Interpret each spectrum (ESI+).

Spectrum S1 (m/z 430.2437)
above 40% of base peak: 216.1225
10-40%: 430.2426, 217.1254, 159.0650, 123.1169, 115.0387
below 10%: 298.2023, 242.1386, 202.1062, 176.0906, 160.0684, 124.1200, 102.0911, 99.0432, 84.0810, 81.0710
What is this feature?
[M+H]+ of C21H35NO8, probably COC(=O)CCC(=O)OCCN1C(C)(C)CC(OC(=O)CCC(=O)OC)CC1(C)C. Class: Carboxylic acids and derivatives. Eluted at 3.4 min.
Peak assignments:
  99.0432 C5H7O2+
  102.0911 C5H12NO+
  115.0387 C5H7O3+
  123.1169 C9H15+
  159.0650 C7H11O4+
  216.1225 C10H18NO4+
  242.1386 C12H20NO4+
  430.2426 C21H36NO8+ precursor
Candidates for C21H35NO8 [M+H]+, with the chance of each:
  COC(=O)CCC(=O)OCCN1C(C)(C)CC(OC(=O)CCC(=O)OC)CC1(C)C, p=78%
  not listed, p=22%

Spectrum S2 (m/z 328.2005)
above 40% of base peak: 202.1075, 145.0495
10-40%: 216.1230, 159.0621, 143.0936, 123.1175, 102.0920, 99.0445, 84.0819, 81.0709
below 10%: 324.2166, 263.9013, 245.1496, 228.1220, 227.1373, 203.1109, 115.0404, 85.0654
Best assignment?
Small ions: 123.1175 C9H15+, 84.0819 C5H10N+, 81.0709 C6H9+. Eluted at 3.2 min.

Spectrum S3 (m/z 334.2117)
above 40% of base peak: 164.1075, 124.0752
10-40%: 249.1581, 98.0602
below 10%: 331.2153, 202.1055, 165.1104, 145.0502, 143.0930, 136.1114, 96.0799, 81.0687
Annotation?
Ion C18H28N3O3+, likely [M+H]+ of C18H27N3O3; structure open. Eluted at 3.0 min.
Peak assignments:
  81.0687 C6H9+
  96.0799 C6H10N+
  98.0602 C5H8NO+
  124.0752 C7H10NO+
  136.1114 C9H14N+
  164.1075 C10H14NO+
  249.1581 C14H21N2O2+ (loss of C4H7NO)
Candidates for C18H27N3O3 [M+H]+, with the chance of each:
  O=C1CCCN1C=CCC(CCN1CCCC1=O)N1CCCC1=O (in silico), p=7%
  O=C1CCCN1C1CC(N2CCCC2=O)CC(N2CCCC2=O)C1 (in silico), p=3%
  not listed, p=90%

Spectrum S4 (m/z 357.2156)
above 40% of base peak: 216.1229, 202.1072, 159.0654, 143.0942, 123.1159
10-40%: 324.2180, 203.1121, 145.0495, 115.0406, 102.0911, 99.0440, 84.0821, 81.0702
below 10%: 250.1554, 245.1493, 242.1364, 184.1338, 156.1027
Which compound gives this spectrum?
Small ions: 156.1027 C8H14NO2+, 84.0821 C5H10N+, 81.0702 C6H9+. Tentative formulas, best first: C21H29N2O3+ (score 0.41, explains 90%). Eluted at 3.4 min.

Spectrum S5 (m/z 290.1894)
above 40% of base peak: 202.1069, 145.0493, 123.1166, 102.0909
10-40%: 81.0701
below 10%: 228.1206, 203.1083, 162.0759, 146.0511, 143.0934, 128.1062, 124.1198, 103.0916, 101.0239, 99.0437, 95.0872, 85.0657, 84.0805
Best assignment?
Small ions: 84.0805 C5H10N+, 81.0701 C6H9+. Eluted at 2.9 min.

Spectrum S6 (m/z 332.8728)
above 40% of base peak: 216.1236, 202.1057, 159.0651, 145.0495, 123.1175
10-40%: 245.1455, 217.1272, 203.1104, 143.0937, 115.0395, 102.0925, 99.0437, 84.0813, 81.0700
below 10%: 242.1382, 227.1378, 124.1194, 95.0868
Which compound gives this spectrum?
Small ions: 123.1175 C9H15+, 102.0925 C5H12NO+, 95.0868 C7H11+, 84.0813 C5H10N+, 81.0700 C6H9+. Often a marker: 84.0813 (lysine or pipecolate immonium); isomers are possible. Eluted at 3.4 min.

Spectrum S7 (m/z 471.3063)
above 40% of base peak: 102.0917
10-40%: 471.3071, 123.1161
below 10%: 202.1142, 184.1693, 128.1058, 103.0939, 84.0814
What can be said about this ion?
Ion formula probably C24H43N2O7+. Eluted at 4.7 min.
Peak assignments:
  84.0814 C5H10N+
  102.0917 C5H12NO+
  123.1161 C9H15+
  128.1058 C7H14NO+
  184.1693 C11H22NO+
  471.3071 C24H43N2O7+ precursor

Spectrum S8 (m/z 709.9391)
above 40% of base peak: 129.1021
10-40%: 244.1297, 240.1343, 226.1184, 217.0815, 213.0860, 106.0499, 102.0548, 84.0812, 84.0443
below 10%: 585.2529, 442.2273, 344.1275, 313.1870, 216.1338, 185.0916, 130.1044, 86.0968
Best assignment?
Small ions: 102.0548 C4H8NO2+, 86.0968 C5H12N+, 84.0812 C5H10N+. Often a marker: 84.0812 (lysine or pipecolate immonium); isomers are possible. Eluted at 3.0 min.

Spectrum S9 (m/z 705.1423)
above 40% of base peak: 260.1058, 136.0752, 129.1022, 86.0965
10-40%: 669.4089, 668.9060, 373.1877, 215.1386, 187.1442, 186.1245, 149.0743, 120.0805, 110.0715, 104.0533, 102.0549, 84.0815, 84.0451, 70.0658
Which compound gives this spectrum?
Small ions: 102.0549 C4H8NO2+, 86.0965 C5H12N+, 84.0815 C5H10N+, 84.0451 C4H6NO+, 70.0658 C4H8N+. Often a marker: 86.0965 (leucine or isoleucine immonium), 84.0815 (lysine or pipecolate immonium), 84.0451 (glutamate or glutamine fragment); isomers are possible. Eluted at 3.9 min.

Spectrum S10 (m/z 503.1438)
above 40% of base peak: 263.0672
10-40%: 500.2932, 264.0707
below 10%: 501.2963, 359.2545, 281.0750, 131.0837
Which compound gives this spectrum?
Ion formula probably C30H24NaO6+. Eluted at 5.3 min.
Peak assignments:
  281.0750 C15H14NaO4+

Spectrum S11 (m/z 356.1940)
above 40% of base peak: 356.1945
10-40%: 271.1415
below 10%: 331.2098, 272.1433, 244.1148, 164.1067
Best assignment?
Ion C18H27N3NaO3+, likely [M+Na]+ of C18H27N3O3; structure open. Another ion of the same compound would help confirm this. Eluted at 2.9 min.
Peak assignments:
  164.1067 C10H14NO+
  356.1945 C18H27N3NaO3+ precursor

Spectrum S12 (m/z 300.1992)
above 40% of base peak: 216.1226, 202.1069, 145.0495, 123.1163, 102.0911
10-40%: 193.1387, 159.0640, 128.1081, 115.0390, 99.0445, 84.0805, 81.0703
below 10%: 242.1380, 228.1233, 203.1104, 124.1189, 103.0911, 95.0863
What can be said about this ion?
Probably not a sample metabolite as such: magnesium adduct ion, MgC12H31NO4Na+. Eluted at 2.9 min.

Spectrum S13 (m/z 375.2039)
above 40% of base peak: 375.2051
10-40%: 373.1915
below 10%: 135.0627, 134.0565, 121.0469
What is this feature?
Ion formula probably C24H27N2O2+. A better scan would help confirm this. Eluted at 4.7 min.

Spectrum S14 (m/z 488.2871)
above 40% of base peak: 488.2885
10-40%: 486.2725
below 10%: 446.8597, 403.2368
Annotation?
Ion formula probably C28H39N3NaO3+. A better scan would help confirm this. Eluted at 5.0 min.

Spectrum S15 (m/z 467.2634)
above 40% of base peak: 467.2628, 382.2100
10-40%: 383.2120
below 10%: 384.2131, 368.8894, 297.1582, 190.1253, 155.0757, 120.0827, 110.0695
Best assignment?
Ion formula probably C24H36N4NaO4+. Eluted at 3.3 min.
Candidates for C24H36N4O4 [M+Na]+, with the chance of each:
  CCCNC(=O)N(C)CC1Oc2ncc(C3=CCCC3)cc2C(=O)N(C(C)CO)CC1C, p=7%
  CC(C)NC(=O)N1CCC(CC(=O)O)C(CCN2CC3CC(C2)c2cccc(=O)n2C3)C1, p=4%
  not listed, p=89%

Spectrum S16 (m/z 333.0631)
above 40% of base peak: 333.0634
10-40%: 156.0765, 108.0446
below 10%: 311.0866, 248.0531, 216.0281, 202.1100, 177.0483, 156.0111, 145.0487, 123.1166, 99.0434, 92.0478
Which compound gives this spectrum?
[M+Na]+ of C12H14N4O4S; probably Sulfadimethoxine, COc1cc(NS(=O)(=O)c2ccc(N)cc2)nc(OC)n1 or a near isomer. Class: Benzene and substituted derivatives. Eluted at 3.8 min.
Peak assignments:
  99.0434 C5H7O2+
  108.0446 C6H6NO+
  156.0111 C6H6NO2S+
  177.0483 C9H9N2S+
  333.0634 C12H14N4NaO4S+ precursor
Candidates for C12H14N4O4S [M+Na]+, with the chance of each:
  Sulfadimethoxine, COc1cc(NS(=O)(=O)c2ccc(N)cc2)nc(OC)n1, p=34%
  sulphamoprine, COc1cc(OC)nc(NS(=O)(=O)c2ccc(N)cc2)n1, p=4%
  not listed, p=62%

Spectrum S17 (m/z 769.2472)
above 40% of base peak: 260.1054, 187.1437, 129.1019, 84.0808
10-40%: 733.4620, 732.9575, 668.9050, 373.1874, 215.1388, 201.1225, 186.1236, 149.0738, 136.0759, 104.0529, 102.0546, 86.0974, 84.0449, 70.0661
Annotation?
Small ions: 102.0546 C4H8NO2+, 86.0974 C5H12N+, 84.0808 C5H10N+, 84.0449 C4H6NO+, 70.0661 C4H8N+. Often a marker: 86.0974 (leucine or isoleucine immonium), 84.0808 (lysine or pipecolate immonium), 84.0449 (glutamate or glutamine fragment); isomers are possible. Eluted at 3.9 min.

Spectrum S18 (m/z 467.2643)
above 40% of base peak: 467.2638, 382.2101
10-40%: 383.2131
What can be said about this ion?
Ion C24H36N4NaO4+, likely [M+Na]+ of C24H36N4O4; structure open. A better scan would help confirm this. Eluted at 3.3 min.
Candidates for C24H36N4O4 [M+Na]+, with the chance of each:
  CC(C)NC(=O)N1CCC(CC(=O)O)C(CCN2CC3CC(C2)c2cccc(=O)n2C3)C1, p=10%
  CCCNC(=O)N(C)CC1Oc2ncc(C3=CCCC3)cc2C(=O)N(C(C)CO)CC1C, p=4%
  not listed, p=86%

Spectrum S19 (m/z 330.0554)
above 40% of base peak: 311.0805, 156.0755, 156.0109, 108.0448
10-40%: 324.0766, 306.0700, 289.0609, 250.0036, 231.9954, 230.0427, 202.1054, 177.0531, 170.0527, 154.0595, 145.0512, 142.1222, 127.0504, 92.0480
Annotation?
Tentative formulas, best first: C12H16N3O4S2+ (score 0.24, explains 77%). Eluted at 3.9 min.

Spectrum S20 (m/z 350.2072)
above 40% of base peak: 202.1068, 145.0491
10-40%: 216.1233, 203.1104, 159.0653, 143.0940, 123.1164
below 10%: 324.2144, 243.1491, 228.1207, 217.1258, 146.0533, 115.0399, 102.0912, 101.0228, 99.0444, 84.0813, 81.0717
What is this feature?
Ion formula probably C18H28N3O4+. A better scan would help confirm this. Eluted at 3.2 min.
Peak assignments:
  84.0813 C5H10N+
  99.0444 C5H7O2+
  101.0228 C4H5O3+
  102.0912 C5H12NO+
  115.0399 C5H7O3+
  123.1164 C9H15+
  145.0491 C6H9O4+
  159.0653 C7H11O4+
  202.1068 C9H16NO4+
  216.1233 C10H18NO4+
  228.1207 C11H18NO4+
  243.1491 C15H19N2O+
Candidates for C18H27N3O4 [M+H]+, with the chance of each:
  Leu-Ala-Phe, CC(C)CC(N)C(=O)NC(C)C(=O)NC(Cc1ccccc1)C(=O)O, p=5%
  Phe-Ala-Ile, CCC(C)C(NC(=O)C(C)NC(=O)C(N)Cc1ccccc1)C(=O)O, p=5%
  Phe-Ile-Ala, CCC(C)C(NC(=O)C(N)Cc1ccccc1)C(=O)NC(C)C(=O)O, p=4%
  Ala-Phe-Leu, CC(C)CC(NC(=O)C(Cc1ccccc1)NC(=O)C(C)N)C(=O)O, p=3%
  Phe-Leu-Ala, CC(C)CC(NC(=O)C(N)Cc1ccccc1)C(=O)NC(C)C(=O)O, p=3%
  not listed, p=80%

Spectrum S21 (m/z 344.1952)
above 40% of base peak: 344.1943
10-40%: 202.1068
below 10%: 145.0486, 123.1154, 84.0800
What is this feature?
Ion formula probably C17H27N3NaO3+. Another ion of the same compound would help confirm this. Eluted at 2.8 min.
Peak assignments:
  84.0800 C5H10N+
  344.1943 C17H27N3NaO3+ precursor

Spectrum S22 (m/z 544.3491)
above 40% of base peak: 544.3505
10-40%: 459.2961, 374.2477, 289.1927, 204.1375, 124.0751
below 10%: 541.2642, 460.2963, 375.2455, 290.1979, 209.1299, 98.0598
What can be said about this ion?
Ion formula probably C29H46N5O5+. Eluted at 3.2 min.
Peak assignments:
  98.0598 C5H8NO+
  124.0751 C7H10NO+
  204.1375 C13H18NO+
  209.1299 C16H17+
  374.2477 C26H32NO+
  459.2961 C25H39N4O4+ (loss of C4H7NO)
  544.3505 C29H46N5O5+ precursor
Candidates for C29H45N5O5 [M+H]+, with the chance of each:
  O=C1CCCN1CCC(CC(CC(CCN1CCCC1=O)N1CCCC1=O)N1CCCC1=O)N1CCCC1=O, p=31%
  not listed, p=69%

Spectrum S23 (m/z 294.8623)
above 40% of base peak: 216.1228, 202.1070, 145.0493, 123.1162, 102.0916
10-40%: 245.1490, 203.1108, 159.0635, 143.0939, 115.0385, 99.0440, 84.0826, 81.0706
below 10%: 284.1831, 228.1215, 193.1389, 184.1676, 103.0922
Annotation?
Small ions: 81.0706 C6H9+. Eluted at 3.1 min.

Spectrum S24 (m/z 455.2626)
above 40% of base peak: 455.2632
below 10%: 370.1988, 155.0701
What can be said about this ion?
Ion formula probably C22H40NaO8+. A better scan would help confirm this. Eluted at 3.0 min.
Peak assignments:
  155.0701 C8H11O3+
  455.2632 C22H40NaO8+ precursor

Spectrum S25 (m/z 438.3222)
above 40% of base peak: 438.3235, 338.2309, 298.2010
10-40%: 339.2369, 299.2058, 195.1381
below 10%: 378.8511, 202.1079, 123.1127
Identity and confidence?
Tentative formulas, best first: C25H44NO5+ (score 0.21, explains 87%). Eluted at 4.5 min.

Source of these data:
Species: Mus musculus
Instrument: impact
Preparation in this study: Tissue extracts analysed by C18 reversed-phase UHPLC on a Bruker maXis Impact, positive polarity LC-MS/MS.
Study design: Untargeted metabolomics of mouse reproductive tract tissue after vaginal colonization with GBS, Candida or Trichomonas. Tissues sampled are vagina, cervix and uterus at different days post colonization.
Material: uterus
Treatment: Trichomonas colonization
Method: C18 RP-UHPLC positive maXis Impact
